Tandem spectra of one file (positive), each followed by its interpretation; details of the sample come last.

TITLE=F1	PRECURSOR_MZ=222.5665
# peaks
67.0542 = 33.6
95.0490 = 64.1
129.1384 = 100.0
No confident match or formula. Retention time: 124 s.

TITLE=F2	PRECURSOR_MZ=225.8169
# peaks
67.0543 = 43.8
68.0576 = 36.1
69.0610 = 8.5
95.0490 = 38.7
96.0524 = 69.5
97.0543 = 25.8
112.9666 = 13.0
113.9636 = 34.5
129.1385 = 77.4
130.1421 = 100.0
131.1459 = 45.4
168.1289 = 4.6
Not annotated. Retention time: 124 s.

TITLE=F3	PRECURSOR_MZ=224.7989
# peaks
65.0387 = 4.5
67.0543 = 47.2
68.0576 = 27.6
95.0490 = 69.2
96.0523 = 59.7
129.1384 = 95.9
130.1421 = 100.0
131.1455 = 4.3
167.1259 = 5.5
No annotation. Retention time: 123 s.

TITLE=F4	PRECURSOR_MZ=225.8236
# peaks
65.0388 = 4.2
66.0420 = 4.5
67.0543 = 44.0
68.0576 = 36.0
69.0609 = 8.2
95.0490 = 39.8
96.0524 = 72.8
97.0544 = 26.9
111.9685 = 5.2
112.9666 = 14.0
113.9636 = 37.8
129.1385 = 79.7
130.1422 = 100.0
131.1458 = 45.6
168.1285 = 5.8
Unassigned. Retention time: 124 s.

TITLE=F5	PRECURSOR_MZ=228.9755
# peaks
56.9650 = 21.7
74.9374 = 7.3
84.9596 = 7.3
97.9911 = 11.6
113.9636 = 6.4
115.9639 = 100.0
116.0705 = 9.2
Reads as inorganic or metal-containing ion. Retention time: 123 s.

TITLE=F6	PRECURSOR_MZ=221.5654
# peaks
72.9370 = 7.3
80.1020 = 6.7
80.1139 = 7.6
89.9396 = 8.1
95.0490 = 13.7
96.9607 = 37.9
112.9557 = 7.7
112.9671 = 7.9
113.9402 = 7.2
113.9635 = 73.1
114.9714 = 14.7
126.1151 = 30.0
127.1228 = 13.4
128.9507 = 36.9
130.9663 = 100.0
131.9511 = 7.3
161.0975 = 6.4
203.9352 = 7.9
Reads as inorganic or metal-containing ion. Retention time: 130 s.

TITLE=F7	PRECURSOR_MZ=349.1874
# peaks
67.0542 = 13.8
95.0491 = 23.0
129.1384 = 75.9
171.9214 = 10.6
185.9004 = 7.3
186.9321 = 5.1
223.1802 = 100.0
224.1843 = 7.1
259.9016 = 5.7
Ranked ion formulas (unconfirmed): C17H25N4O4+, score 0.16. By mass alone: 129.1384 C7H17N2+, 95.0491 C6H7O+, 67.0542 C5H7+. Retention time: 124 s.

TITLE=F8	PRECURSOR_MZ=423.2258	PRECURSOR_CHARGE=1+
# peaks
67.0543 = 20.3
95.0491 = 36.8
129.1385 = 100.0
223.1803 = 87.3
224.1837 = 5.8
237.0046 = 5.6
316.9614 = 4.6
Ranked ion formulas (unconfirmed): C25H31N2O4+, score 0.09. By mass alone: 129.1385 C7H17N2+, 95.0491 C6H7O+, 67.0543 C5H7+. Retention time: 127 s.

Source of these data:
Organisms in the study include: Aspergillaceae sp., Meruliaceae sp.
Acquired on: Q Exactive Plus
Study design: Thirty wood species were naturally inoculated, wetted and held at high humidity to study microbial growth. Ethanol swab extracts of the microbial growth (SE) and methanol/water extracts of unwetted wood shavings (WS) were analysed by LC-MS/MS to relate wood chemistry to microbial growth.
Method: reverse phase LC-MS/MS, Q Exactive Plus
Material: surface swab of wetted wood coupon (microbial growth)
Extract: ethanol swab extract
Study: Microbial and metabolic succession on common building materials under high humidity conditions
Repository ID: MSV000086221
